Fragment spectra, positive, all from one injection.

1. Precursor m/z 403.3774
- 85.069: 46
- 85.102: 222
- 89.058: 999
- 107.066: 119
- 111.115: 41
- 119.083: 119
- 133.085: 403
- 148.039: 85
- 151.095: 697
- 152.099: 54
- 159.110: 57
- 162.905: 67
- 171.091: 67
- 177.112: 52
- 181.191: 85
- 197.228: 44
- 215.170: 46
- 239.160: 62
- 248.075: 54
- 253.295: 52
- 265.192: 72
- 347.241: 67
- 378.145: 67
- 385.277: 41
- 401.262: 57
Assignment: Ion C24H51O4+, likely [M+H]+ of C24H50O4; structure open. This scan alone may not settle the call. (p = 0.91). Retention time: 513 s.
Possible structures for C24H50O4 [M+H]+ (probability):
2-[2-(2-octadecoxyethoxy)ethoxy]ethanol, CCCCCCCCCCCCCCCCCCOCCOCCOCCO, p=0.39
1-[2-[2-(2-nonoxyethoxy)ethoxy]ethoxy]nonane, CCCCCCCCCOCCOCCOCCOCCCCCCCCC, p=0.03
other, p=0.58
Annotated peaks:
151.095: C6H15O4+
119.083: C9H11+
111.115: C8H15+
85.102: C6H13+

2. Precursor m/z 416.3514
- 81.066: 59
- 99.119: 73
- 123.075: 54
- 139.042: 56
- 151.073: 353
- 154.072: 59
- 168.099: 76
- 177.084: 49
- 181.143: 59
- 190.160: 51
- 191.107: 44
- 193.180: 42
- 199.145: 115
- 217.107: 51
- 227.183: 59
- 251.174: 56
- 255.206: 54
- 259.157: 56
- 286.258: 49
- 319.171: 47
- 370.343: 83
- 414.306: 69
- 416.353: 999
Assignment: The ion is C27H46NO2+. This scan alone may not settle the call. (p = 0.92). Retention time: 508 s.
Annotated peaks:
416.353: C27H46NO2+ (precursor)
370.343: C26H44N+
255.206: C19H27+
199.145: C15H19+
191.107: C12H15O2+
168.099: C9H14NO2+
151.073: C9H11O2+

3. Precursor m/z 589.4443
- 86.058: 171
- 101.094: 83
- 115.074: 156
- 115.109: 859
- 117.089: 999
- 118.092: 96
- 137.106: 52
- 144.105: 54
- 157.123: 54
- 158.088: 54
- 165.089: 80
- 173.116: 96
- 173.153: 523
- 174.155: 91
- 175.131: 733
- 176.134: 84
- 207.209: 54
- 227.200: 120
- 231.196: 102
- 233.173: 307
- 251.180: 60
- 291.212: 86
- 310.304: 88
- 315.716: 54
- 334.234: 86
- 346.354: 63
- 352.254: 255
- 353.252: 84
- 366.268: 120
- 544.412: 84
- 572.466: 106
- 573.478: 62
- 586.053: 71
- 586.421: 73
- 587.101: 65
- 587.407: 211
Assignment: Ion formula probably C36H61O6+. This scan alone may not settle the call. (p = 0.76). Retention time: 515 s.
Annotated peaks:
291.212: C15H31O5+
251.180: C12H27O5+
233.173: C12H25O4+
231.196: C13H27O3+
227.200: C14H27O2+
207.209: C15H27+
175.131: C9H19O3+
173.153: C10H21O2+
173.116: C9H17O3+
165.089: C10H13O2+
117.089: C6H13O2+
115.074: C6H11O2+
101.094: C6H13O+

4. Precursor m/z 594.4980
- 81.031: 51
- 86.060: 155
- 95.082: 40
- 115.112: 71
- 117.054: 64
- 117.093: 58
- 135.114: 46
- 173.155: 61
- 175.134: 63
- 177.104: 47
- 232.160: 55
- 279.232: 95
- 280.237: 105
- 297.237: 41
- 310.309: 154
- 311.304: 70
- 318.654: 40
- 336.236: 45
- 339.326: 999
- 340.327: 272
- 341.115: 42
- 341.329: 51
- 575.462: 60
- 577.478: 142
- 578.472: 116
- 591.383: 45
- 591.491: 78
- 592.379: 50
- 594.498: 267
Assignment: Ion formula probably C32H68NO8+. This ion alone may not settle the call. Retention time: 519 s.

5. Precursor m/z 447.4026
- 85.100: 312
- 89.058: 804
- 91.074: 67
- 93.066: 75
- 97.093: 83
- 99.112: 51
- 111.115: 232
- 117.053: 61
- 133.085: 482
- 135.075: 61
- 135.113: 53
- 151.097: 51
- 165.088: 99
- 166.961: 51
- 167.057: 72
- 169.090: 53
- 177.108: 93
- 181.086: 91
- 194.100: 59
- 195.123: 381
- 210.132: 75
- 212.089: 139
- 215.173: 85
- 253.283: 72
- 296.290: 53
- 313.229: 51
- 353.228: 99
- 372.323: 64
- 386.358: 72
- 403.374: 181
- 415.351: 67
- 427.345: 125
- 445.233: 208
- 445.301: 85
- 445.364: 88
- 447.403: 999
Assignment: Tentatively 2-[2-[2-(2-octadecoxyethoxy)ethoxy]ethoxy]ethanol, CCCCCCCCCCCCCCCCCCOCCOCCOCCOCCO or a related isomer (C26H54O5, [M+H]+). This scan alone may not settle the call. (p = 0.63). Retention time: 513 s.
Possible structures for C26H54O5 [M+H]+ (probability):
2-[2-[2-(2-octadecoxyethoxy)ethoxy]ethoxy]ethanol, CCCCCCCCCCCCCCCCCCOCCOCCOCCOCCO, p=0.63
other, p=0.37
Annotated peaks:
447.403: C26H55O5+ (precursor)
403.374: C24H51O4+
195.123: C8H19O5+
117.053: C5H9O3+
111.115: C8H15+
91.074: C4H11O2+
85.100: C6H13+

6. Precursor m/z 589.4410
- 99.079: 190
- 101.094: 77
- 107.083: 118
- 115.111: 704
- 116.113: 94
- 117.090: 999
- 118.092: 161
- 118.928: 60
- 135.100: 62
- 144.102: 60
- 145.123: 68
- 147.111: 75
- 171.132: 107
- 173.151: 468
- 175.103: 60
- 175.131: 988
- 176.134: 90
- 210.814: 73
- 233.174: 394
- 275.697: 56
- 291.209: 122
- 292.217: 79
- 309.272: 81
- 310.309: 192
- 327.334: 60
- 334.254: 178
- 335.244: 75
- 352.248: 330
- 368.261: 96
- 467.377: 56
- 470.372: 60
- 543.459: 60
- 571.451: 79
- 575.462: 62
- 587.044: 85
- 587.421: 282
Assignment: Ion formula probably C36H61O6+. This scan alone may not settle the call. (p = 0.76). Retention time: 516 s.
Annotated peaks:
335.244: C17H35O6+
291.209: C22H27+
233.174: C12H25O4+
175.131: C9H19O3+
173.151: C10H21O2+
145.123: C8H17O2+
135.100: C6H15O3+
117.090: C6H13O2+
115.111: C7H15O+
107.083: C8H11+
101.094: C6H13O+
99.079: C6H11O+

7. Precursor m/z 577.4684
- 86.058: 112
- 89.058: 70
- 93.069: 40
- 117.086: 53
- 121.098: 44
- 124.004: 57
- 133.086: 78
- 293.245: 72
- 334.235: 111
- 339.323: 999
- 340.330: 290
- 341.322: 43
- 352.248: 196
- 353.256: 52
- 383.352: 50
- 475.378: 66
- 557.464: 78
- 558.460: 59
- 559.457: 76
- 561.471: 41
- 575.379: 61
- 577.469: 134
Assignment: Ion formula probably C32H65O8+. This scan alone may not settle the call. (p = 0.79). Retention time: 519 s.
Possible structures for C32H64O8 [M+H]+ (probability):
CCCCCCCCCCCCCCCCCC(=O)OCCCCOCCOCCOCCOCCOCCO, p=0.15
other, p=0.85
Annotated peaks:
577.469: C32H65O8+ (precursor)
559.457: C32H63O7+
475.378: C30H51O4+
383.352: C24H47O3+
339.323: C22H43O2+
293.245: C19H33O2+
93.069: C7H9+

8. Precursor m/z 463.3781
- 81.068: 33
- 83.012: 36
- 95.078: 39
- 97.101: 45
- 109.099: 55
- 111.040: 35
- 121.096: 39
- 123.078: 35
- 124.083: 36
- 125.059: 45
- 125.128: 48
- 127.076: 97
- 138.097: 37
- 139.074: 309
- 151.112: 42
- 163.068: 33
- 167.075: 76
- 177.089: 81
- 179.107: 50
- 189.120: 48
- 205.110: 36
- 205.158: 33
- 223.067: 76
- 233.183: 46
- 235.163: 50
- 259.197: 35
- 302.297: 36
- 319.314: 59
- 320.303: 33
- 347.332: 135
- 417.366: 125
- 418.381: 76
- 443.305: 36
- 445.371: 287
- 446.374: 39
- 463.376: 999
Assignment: The ion is C29H51O4+. This scan alone may not settle the call. Retention time: 509 s.

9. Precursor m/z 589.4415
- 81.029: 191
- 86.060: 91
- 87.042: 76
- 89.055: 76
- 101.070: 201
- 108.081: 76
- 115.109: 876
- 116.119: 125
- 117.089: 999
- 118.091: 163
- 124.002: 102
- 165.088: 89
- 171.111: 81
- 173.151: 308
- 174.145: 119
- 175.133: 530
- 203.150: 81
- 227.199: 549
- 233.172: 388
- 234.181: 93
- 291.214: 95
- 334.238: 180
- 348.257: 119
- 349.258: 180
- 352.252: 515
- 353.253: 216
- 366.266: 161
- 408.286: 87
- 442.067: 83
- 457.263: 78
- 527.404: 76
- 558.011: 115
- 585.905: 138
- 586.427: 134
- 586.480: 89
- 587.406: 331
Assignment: Ion formula probably C36H61O6+. This scan alone may not settle the call. (p = 0.77). Retention time: 514 s.
Annotated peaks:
527.404: C34H55O4+
349.258: C18H37O6+
291.214: C15H31O5+
233.172: C12H25O4+
227.199: C14H27O2+
175.133: C9H19O3+
173.151: C10H21O2+
165.088: C10H13O2+
117.089: C6H13O2+
115.109: C7H15O+
87.042: C4H7O2+

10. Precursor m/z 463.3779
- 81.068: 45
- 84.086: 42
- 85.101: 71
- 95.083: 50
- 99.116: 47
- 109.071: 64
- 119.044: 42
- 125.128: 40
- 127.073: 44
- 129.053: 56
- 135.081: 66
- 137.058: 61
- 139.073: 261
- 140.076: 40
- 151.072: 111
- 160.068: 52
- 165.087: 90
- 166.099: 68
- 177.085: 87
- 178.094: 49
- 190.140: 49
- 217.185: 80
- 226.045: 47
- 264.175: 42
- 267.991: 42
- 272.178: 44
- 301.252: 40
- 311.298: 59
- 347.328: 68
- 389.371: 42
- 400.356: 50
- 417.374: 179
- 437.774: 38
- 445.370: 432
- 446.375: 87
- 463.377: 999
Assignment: The ion is C29H51O4+. This scan alone may not settle the call. Retention time: 509 s.

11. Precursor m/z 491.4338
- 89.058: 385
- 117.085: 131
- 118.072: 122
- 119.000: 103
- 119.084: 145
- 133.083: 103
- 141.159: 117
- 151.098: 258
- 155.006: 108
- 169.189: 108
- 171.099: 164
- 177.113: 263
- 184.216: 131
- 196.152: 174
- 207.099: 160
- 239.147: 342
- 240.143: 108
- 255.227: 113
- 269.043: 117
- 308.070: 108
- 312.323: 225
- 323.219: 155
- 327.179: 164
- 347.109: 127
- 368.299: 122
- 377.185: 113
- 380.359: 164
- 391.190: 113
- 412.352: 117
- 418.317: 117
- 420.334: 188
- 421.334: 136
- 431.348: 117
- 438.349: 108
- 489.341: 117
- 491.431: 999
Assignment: Ion formula probably C28H59O6+. This scan alone may not settle the call. Much of the strong signal is not assigned to this ion. Retention time: 510 s.

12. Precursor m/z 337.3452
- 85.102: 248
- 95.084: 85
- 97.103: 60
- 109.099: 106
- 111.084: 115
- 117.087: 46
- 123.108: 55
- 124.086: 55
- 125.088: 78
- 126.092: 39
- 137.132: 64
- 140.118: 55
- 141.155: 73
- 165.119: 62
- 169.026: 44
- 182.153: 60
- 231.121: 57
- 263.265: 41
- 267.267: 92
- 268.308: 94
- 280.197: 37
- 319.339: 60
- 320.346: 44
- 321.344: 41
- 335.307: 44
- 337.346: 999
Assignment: Ion formula probably C23H45O+. This scan alone may not settle the call. Retention time: 521 s.

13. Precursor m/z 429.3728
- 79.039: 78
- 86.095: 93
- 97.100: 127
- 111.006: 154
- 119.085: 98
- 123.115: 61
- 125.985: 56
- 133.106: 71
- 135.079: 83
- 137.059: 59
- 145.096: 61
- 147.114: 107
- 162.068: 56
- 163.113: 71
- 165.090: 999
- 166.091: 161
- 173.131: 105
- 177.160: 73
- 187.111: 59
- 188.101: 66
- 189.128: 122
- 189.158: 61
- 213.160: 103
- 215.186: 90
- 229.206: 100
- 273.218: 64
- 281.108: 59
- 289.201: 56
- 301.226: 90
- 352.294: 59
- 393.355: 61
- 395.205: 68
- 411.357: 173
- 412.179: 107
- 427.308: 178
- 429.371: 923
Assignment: Ion formula probably C29H49O2+. (p = 0.78). Retention time: 512 s.
Annotated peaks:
429.371: C29H49O2+ (precursor)
411.357: C29H47O+
273.218: C19H29O+
213.160: C16H21+
187.111: C13H15O+
173.131: C13H17+
165.090: C10H13O2+
137.059: C8H9O2+
135.079: C9H11O+
123.115: C9H15+
119.085: C9H11+
97.100: C7H13+

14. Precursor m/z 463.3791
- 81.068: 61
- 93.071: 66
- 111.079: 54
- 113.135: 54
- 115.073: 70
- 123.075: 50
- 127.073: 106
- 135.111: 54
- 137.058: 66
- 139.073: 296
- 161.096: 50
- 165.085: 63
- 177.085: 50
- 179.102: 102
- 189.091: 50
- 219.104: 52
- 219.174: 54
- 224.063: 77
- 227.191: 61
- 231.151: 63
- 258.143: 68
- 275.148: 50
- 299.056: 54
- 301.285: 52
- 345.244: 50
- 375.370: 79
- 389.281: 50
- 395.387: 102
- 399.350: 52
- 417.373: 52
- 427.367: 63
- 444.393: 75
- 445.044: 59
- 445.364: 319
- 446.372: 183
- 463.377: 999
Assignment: The ion is C29H51O4+. This scan alone may not settle the call. (p = 0.94). Retention time: 508 s.
Possible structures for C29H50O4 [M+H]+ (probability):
Alpha-Tocospiro A, CC(=O)C1(O)C(C)=C(C)C(=O)C12CCC(C)(CCCC(C)CCCC(C)CCCC(C)C)O2, p=0.04
CC1=C(C)C2(OO)OC(C)(CCCC(C)CCCC(C)CCCC(C)C)CCC2=C(C)C1=O, p=0.03
CC1=C(C)C(=O)C(CCC(C)(O)CCCC(C)CCCC(C)CCCC(C)(C)O)=C(C)C1=O, p=0.03
other, p=0.90
Annotated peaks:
463.377: C29H51O4+ (precursor)
445.364: C29H49O3+
417.373: C28H49O2+
301.285: C22H37+
219.174: C15H23O+
189.091: C12H13O2+
161.096: C11H13O+
139.073: C8H11O2+
137.058: C8H9O2+
127.073: C7H11O2+
115.073: C6H11O2+
111.079: C7H11O+
93.071: C7H9+
81.068: C6H9+

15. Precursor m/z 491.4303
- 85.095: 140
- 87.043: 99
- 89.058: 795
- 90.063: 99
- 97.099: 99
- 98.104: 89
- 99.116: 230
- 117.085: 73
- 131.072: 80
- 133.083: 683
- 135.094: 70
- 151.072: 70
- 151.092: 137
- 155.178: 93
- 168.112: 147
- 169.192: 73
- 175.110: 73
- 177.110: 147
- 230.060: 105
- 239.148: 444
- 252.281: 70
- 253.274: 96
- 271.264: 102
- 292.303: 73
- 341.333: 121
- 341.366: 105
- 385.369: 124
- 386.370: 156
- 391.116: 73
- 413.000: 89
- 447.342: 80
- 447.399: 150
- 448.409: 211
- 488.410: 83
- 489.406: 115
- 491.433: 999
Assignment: Low-mass fragments fit 155.178 C11H23+, 99.116 C7H15+, 97.099 C7H13+, 89.058 C4H9O2+, 87.043 C4H7O2+. No formula scored well. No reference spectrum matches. Retention time: 511 s.

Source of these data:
Organism or sample type: Homo sapiens
Acquired on: maXis
Study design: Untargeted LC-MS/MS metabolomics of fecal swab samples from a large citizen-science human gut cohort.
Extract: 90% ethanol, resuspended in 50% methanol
Material: feces
Clinical group: unhealthy (not otherwise specified)
Data set: AmericanGut3K dataset
